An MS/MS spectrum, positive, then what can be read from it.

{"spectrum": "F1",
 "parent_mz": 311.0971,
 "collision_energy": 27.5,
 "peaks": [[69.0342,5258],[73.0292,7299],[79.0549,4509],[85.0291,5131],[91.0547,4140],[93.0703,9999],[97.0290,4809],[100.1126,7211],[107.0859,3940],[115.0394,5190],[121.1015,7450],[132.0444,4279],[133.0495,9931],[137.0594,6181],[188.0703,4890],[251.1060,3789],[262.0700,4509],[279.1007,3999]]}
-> Main product ions: 137.0594 C8H9O2+, 133.0495 C5H9O4+, 121.1015 C9H13+, 93.0703 C7H9+, 73.0292 C3H5O2+, 69.0342 C4H5O+. Ion formula probably C11H19O10+. (p = 0.57).

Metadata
Study organism: Clematis chinensis
Mass spectrometer: Q Exactive
Dataset: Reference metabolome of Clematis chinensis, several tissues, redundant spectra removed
